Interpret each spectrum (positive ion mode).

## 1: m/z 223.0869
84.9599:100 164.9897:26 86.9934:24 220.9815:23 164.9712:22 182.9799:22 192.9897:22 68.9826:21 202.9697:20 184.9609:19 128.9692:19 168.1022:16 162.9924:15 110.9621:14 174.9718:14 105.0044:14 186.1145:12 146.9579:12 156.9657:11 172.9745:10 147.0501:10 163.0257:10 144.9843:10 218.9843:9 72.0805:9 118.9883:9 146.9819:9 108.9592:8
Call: Fragments with one fitting formula: 72.0805 C4H10N+. RT 0.2 min.

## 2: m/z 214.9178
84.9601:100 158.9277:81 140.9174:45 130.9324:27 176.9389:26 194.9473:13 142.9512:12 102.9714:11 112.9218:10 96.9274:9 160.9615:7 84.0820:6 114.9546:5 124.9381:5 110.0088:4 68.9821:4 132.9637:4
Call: Reads as inorganic or metal-containing ion. RT 0.2 min.

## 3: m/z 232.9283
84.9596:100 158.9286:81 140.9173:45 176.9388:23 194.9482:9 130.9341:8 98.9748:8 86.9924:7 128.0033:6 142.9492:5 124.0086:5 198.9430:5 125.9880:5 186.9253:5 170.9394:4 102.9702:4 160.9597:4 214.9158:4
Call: Reads as inorganic or metal-containing ion. RT 0.2 min.

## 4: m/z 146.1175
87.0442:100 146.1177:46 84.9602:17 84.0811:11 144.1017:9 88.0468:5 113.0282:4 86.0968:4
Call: Tentatively Acetylcholine, CC(=O)OCC[N+](C)(C)C (C7H16NO2, [M]+). RT 0.3 min.
Chance of each structure for C7H16NO2 [M]+: Acetylcholine, CC(=O)OCC[N+](C)(C)C: 57% | Deoxycarnitine, C[N+](C)(C)CCCC(=O)O: 9% | other: 34%
Peak formulas, by exact mass: 84.0811 C5H10N+ (loss of C2H6O2) | 86.0968 C5H12N+ (loss of C2H4O2) | 87.0442 C4H7O2+ (loss of C3H9N) | 146.1177 precursor

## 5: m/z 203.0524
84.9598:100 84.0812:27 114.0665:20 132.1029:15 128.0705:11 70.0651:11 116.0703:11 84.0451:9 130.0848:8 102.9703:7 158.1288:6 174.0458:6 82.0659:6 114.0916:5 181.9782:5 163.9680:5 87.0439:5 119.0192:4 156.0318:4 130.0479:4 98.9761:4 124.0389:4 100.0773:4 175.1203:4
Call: No confident match or formula. RT 0.3 min.

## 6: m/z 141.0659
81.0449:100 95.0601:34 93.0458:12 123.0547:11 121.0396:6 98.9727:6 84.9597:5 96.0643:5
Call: Tentatively imidazole propionate, O=C(O)CCc1c[nH]cn1 (C6H8N2O2, [M+H]+). Likely class: Azoles. RT 0.4 min.
Chance of each structure for C6H8N2O2 [M+H]+: imidazole propionate, O=C(O)CCc1c[nH]cn1: 70% | other: 30%
Peak formulas, by exact mass: 81.0449 C4H5N2+ (loss of C2H4O2) | 95.0601 C5H7N2+ (loss of CH2O2) | 123.0547 C6H7N2O+ (loss of H2O)

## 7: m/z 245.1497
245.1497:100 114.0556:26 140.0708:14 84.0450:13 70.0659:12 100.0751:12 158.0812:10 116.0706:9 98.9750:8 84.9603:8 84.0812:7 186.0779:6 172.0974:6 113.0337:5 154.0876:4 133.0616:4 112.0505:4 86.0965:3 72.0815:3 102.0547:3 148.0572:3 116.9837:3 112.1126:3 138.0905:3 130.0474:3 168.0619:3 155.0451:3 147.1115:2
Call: Ion C11H21N2O4+, likely [M]+ of C11H21N2O4; structure open. Likely class: Carboxylic acids and derivatives. RT 0.4 min.
Chance of each structure for C11H21N2O4 [M]+: C[N+](C)(C)C(CO)C(=O)N1CCCC1C(=O)O (in silico): 18% | other: 82%
Peak formulas, by exact mass: 70.0659 C4H8N+ | 72.0815 C4H10N+ | 84.0450 C4H6NO+ | 84.0812 C5H10N+ | 86.0965 C5H12N+ | 100.0751 C5H10NO+ | 102.0547 C4H8NO2+ | 112.1126 C7H14N+ | 113.0337 C4H5N2O2+ | 114.0556 C5H8NO2+ | 116.0706 C5H10NO2+ | 133.0616 C4H9N2O3+ | 138.0905 C8H12NO+ | 140.0708 C7H10NO2+ | 158.0812 C7H12NO3+ (loss of C4H9NO) | 172.0974 C8H14NO3+ (loss of C3H7NO) | 245.1497 precursor

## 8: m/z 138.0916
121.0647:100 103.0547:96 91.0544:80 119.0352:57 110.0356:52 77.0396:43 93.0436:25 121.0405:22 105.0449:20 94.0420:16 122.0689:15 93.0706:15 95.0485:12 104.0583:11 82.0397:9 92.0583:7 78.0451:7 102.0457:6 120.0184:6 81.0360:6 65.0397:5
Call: The ion is C8H12NO+. This scan alone may not settle the call. RT 0.4 min.
Peak formulas, by exact mass: 77.0396 C6H5+ (loss of C2H7NO) | 91.0544 C7H7+ (loss of CH5NO) | 93.0706 C7H9+ (loss of CH3NO) | 94.0420 C6H6O+• | 95.0485 C6H7O+ (loss of C2H5N) | 103.0547 C8H7+ (loss of H2O + NH3) | 121.0647 C8H9O+ (loss of NH3)

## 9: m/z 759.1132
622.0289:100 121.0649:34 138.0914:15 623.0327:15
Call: Fragments with one fitting formula: 138.0914 C8H12NO+, 121.0649 C8H9O+. RT 0.5 min.

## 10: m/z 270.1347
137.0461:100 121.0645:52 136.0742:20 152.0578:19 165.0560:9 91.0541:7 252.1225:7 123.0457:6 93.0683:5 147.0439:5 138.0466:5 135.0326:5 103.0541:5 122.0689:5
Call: Best ion formula, uncertain: C13H20NO5+. This scan alone may not settle the call. RT 1.0 min.

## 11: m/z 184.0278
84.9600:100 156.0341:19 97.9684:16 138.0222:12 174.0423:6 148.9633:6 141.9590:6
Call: Reads as inorganic or metal-containing ion. RT 1.3 min.

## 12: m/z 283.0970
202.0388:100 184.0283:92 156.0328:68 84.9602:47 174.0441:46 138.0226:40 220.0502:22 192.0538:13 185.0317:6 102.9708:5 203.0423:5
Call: Likely calcium adduct ion: CaC11H19N2O4+. RT 1.3 min.

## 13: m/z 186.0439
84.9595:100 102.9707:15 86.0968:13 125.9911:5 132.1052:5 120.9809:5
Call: Likely calcium adduct ion: CaC6H12NO3+. RT 1.6 min.

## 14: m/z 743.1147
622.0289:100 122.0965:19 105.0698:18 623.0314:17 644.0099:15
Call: Fragments with one fitting formula: 122.0965 C8H12N+, 105.0698 C8H9+. RT 1.6 min.

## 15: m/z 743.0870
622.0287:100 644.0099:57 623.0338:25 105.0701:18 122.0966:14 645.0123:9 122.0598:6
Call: Fragments with one fitting formula: 122.0966 C8H12N+, 122.0598 C7H8NO+, 105.0701 C8H9+. RT 1.7 min.

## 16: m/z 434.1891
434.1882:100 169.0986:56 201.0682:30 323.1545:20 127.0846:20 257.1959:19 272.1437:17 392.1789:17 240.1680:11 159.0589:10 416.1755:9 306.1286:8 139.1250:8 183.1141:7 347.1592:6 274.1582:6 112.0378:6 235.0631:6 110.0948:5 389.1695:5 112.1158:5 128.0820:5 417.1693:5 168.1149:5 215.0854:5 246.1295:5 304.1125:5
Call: Best ion formula, uncertain: C17H32N5O4S2+. RT 1.8 min.
Peak formulas, by exact mass: 128.0820 C5H10N3O+ | 159.0589 C6H11N2OS+ | 201.0682 C6H11N5OS+• | 272.1437 C12H22N3O2S+ | 274.1582 C12H24N3O2S+ | 304.1125 C15H18N3O2S+ | 323.1545 C15H23N4O2S+ | 392.1789 C15H30N5O3S2+ (loss of C2H2O) | 434.1882 precursor

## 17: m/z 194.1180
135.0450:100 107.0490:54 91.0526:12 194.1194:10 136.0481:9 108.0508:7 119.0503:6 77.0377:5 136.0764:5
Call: The ion is C11H16NO2+. This scan alone may not settle the call. RT 2.7 min.
Peak formulas, by exact mass: 77.0377 C6H5+ | 107.0490 C7H7O+ (loss of C4H9NO) | 135.0450 C8H7O2+ (loss of C3H9N) | 136.0764 C8H10NO+ (loss of C3H6O) | 194.1194 precursor

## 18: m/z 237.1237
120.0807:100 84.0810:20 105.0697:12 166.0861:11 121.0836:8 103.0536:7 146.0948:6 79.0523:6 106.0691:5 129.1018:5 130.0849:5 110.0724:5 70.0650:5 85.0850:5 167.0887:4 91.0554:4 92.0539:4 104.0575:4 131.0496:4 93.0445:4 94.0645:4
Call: Ion C12H17N2O3+, likely [M+H]+ of C12H16N2O3; structure open. Likely class: Carboxylic acids and derivatives. RT 2.8 min.
Chance of each structure for C12H16N2O3 [M+H]+: beta-Ala-Phe, NCCC(=O)NC(Cc1ccccc1)C(=O)O: 7% | Ala-phe, CC(N)C(=O)NC(Cc1ccccc1)C(=O)O: 6% | other: 87%
Peak formulas, by exact mass: 70.0650 C4H8N+ | 84.0810 C5H10N+ | 93.0445 C5H5N2+ | 94.0645 C6H8N+ | 103.0536 C8H7+ | 105.0697 C8H9+ | 120.0807 C8H10N+ | 129.1018 C6H13N2O+ | 131.0496 C9H7O+ | 166.0861 C9H12NO2+ (loss of C3H5NO)

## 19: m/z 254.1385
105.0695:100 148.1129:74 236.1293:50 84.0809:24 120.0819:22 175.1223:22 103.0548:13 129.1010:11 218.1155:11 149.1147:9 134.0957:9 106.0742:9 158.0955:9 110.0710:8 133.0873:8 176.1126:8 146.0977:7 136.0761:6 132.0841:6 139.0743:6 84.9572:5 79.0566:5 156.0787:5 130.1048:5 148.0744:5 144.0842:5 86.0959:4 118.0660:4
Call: Ion C13H20NO4+, likely [M+H]+ of C13H19NO4; structure open. This scan alone may not settle the call. RT 2.9 min.
Peak formulas, by exact mass: 84.0809 C5H10N+ | 86.0959 C5H12N+ | 103.0548 C8H7+ | 105.0695 C8H9+ | 118.0660 C8H8N+ | 120.0819 C8H10N+ | 134.0957 C9H12N+ | 136.0761 C8H10NO+ | 148.1129 C10H14N+ | 236.1293 C13H18NO3+ (loss of H2O)

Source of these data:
Source: Acinonyx jubatus
MS platform: maXis
Health: healthy
Treatment: original diet (Special Beef)
Method: C18 positive ESI maXis
Material: feces
Study: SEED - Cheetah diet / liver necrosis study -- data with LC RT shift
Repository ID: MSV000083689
